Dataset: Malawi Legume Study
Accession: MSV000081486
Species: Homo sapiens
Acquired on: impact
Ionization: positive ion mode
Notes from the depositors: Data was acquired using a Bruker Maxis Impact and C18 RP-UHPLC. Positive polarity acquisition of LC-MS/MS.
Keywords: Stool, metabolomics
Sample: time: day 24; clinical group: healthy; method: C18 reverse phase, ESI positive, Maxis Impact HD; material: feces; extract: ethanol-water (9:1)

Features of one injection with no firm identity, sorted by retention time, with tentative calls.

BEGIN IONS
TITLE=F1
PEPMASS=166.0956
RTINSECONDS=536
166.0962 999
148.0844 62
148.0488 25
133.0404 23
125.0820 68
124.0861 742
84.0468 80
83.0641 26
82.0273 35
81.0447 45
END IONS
Mass differences fit C2H2O to 124.0861. Low-mass fragments fit 81.0447 C4H5N2+. Formula candidates: C6H13N3NaO+ 0.09.

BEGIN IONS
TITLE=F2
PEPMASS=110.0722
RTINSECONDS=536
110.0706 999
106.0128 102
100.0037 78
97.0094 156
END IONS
Ion formula probably C5H8N3+. This scan alone may not settle the call.

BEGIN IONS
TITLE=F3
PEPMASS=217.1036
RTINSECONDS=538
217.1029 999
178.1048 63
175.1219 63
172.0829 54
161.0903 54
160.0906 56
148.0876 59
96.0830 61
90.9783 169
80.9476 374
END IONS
Reads as inorganic or metal-containing ion. This scan alone may not settle the call.

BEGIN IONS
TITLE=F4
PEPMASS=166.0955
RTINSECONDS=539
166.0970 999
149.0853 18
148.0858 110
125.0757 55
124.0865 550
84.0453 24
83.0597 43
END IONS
Mass differences fit H2O to 148.0858. Formula candidates: C6H13N3NaO+ 0.14.

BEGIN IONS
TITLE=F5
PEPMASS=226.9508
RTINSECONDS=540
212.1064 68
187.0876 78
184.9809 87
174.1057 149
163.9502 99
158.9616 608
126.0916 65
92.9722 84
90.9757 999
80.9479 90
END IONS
Reads as inorganic or metal-containing ion.

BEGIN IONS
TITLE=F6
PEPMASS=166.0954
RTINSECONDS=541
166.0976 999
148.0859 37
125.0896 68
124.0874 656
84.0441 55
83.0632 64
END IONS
Ion C8H12N3O+, likely [M+H]+ of C8H11N3O; structure open.
Peak assignments: 166.0976: C8H12N3O+ (precursor); 148.0859: C8H10N3+ (H2O lost); 124.0874: C6H10N3+ (C2H2O lost); 84.0441: C4H6NO+ (C4H6N2 lost)
Ranked candidates for C8H11N3O [M+H]+: CC(=O)Nc1ccc(C)c(N)n1 (in silico): 0.08; CC(=O)Nc1cc(C)cc(N)n1 (in silico): 0.04; CC(=O)Nc1nc(N)ccc1C (in silico): 0.03; not listed: 0.85

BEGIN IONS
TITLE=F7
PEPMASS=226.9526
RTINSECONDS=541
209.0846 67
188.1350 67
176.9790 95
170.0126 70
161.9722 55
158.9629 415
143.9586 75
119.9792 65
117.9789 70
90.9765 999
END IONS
Reads as inorganic or metal-containing ion.

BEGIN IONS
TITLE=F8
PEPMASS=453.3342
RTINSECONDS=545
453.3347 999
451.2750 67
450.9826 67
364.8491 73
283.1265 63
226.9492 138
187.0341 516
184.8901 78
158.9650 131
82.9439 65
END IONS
Ion formula probably C30H45O3+. This scan alone may not settle the call.

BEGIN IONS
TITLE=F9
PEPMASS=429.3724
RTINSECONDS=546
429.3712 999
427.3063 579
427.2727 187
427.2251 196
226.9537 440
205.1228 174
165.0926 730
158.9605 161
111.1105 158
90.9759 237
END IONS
Ion formula probably C29H49O2+.

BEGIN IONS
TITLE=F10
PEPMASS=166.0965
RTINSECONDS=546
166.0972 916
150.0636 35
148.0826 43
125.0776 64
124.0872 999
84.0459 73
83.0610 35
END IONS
Formula candidates: C8H12N3O+ 0.20.

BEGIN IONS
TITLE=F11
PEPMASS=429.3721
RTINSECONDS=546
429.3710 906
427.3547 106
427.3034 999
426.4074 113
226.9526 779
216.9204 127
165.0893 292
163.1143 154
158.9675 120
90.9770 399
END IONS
Ion formula probably C29H49O2+. Some main peaks are unassigned, so the spectrum may be mixed.

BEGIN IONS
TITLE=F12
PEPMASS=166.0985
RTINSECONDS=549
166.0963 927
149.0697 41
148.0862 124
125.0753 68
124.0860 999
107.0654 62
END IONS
Formula candidates: C8H12N3O+ 0.66. Top candidate: [M+H]+ of C8H11N3O. Assuming C8H12N3O+: fragment formulas: 148.0862 C8H10N3+, 124.0860 C6H10N3+.

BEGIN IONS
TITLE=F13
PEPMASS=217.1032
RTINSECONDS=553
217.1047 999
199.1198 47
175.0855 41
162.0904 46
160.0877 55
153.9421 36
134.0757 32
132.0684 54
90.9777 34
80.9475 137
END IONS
Reads as inorganic or metal-containing ion. This scan alone may not settle the call.

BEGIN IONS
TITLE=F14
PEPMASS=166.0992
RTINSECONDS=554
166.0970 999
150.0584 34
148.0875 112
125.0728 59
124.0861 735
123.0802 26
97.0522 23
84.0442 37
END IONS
Ion C8H12N3O+, likely [M+H]+ of C8H11N3O; structure open.
Peak assignments: 166.0970: C8H12N3O+ (precursor); 148.0875: C8H10N3+ (H2O lost); 124.0861: C6H10N3+ (C2H2O lost); 84.0442: C4H6NO+ (C4H6N2 lost)
Ranked candidates for C8H11N3O [M+H]+: CC(=O)Nc1ccc(C)c(N)n1 (in silico): 0.08; N-(2,4-diaminophenyl)acetamide, CC(=O)Nc1ccc(N)cc1N: 0.08; CC(=O)Nc1nc(N)ccc1C (in silico): 0.04; CC(=O)Nc1cc(C)cc(N)n1 (in silico): 0.04; not listed: 0.76

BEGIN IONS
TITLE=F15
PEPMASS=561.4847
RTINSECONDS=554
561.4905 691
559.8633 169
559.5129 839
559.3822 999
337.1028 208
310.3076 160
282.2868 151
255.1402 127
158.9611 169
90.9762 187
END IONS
The ion is C34H66NaO4+. This ion alone may not settle the call.

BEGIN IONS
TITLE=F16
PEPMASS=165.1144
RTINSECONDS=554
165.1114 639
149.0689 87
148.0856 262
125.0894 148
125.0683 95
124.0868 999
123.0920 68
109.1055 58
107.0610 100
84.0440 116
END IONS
Formula candidates: C8H13N4+ 0.84. Top candidate: [M+H]+ of C8H12N4. Assuming C8H13N4+: fragment formulas: 124.0868 C6H10N3+, 123.0920 C7H11N2+, 107.0610 C6H7N2+.

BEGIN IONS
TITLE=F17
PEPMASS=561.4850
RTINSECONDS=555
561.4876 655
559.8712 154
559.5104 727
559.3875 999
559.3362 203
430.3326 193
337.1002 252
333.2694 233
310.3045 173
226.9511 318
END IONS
The ion is C34H66NaO4+. This ion alone may not settle the call. Some main peaks are unassigned, so the spectrum may be mixed.

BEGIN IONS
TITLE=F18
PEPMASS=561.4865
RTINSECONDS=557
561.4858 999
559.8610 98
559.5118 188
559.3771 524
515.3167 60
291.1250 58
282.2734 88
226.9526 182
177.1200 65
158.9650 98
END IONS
Ion formula probably C34H66NaO4+. This ion alone may not settle the call.

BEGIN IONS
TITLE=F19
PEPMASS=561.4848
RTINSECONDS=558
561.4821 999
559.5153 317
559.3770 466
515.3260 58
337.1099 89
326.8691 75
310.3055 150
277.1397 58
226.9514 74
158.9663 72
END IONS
The ion is C34H66NaO4+. This ion alone may not settle the call.

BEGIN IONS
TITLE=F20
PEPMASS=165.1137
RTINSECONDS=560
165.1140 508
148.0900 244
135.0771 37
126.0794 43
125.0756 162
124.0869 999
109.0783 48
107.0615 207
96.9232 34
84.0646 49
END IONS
Ion formula probably C8H13N4+. This scan alone may not settle the call.
Peak assignments: 165.1140: C8H13N4+ (precursor); 124.0869: C6H10N3+ (C2H3N lost); 107.0615: C6H7N2+ (C2H6N2 lost)

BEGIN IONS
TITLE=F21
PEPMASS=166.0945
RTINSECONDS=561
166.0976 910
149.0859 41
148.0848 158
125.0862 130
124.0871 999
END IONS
Mass differences fit H2O to 148.0848. Formula candidates: C6H13N3NaO+ 0.09.

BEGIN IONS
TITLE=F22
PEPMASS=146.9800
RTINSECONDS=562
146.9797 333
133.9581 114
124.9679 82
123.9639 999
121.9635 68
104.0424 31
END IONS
Reads as inorganic or metal-containing ion.

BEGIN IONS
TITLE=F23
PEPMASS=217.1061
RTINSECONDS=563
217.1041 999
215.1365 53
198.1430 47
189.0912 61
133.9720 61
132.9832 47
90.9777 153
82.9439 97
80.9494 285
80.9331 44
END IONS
Reads as inorganic or metal-containing ion. This scan alone may not settle the call.

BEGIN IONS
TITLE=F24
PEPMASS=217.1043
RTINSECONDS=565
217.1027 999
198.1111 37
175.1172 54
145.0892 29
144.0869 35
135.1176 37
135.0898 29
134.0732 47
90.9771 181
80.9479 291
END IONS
Reads as inorganic or metal-containing ion. This scan alone may not settle the call.

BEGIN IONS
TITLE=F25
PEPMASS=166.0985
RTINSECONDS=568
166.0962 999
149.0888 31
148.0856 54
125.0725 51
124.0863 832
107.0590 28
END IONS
Ion C8H12N3O+, likely [M+H]+ of C8H11N3O; structure open.
Peak assignments: 166.0962: C8H12N3O+ (precursor); 124.0863: C6H10N3+ (C2H2O lost)
Ranked candidates for C8H11N3O [M+H]+: N-(2,4-diaminophenyl)acetamide, CC(=O)Nc1ccc(N)cc1N: 0.06; CC(=O)Nc1ccc(C)c(N)n1 (in silico): 0.05; CC(=O)Nc1nc(N)ccc1C (in silico): 0.04; CC(=O)Nc1cc(C)cc(N)n1 (in silico): 0.04; not listed: 0.81

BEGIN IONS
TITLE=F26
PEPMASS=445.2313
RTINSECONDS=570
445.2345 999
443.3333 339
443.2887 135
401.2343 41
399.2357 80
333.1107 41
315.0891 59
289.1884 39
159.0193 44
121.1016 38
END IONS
Low-mass fragments fit 121.1016 C9H13+.

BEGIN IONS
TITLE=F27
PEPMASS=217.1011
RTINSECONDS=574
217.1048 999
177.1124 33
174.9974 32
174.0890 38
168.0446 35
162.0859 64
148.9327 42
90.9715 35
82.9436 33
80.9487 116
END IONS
Reads as inorganic or metal-containing ion. This scan alone may not settle the call.

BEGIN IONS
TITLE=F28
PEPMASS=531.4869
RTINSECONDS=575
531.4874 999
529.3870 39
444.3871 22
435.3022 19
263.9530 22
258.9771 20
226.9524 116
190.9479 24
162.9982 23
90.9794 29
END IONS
The ion is C32H64N2NaO2+. This ion alone may not settle the call.

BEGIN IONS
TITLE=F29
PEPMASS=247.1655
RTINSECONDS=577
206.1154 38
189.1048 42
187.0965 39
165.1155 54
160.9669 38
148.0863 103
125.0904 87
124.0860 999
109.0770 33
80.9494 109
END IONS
Ion formula probably C12H19N6+. This scan alone may not settle the call.
Peak assignments: 148.0863: C8H10N3+ (C4H9N3 lost); 124.0860: C6H10N3+ (C6H9N3 lost)

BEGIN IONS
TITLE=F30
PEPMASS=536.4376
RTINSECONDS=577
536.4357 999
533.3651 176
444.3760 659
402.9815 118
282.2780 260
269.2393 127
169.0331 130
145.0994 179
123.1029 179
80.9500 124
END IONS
Not annotated.

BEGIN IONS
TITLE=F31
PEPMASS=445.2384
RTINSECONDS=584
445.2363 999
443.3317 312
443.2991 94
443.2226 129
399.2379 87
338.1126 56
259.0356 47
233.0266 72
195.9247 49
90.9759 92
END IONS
Unknown.

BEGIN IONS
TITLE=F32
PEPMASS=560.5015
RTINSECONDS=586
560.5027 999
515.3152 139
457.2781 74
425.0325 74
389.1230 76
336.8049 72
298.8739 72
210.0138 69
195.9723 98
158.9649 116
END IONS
Ion formula probably C36H66NO3+. This scan alone may not settle the call.

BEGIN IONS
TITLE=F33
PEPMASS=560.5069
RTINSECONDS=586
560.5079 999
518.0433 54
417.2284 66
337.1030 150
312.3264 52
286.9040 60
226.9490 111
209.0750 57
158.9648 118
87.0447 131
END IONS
Ion formula probably C36H66NO3+. This scan alone may not settle the call.

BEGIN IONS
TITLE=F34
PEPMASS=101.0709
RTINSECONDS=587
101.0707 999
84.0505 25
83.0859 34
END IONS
Ion formula probably C4H9N2O+. This scan alone may not settle the call.
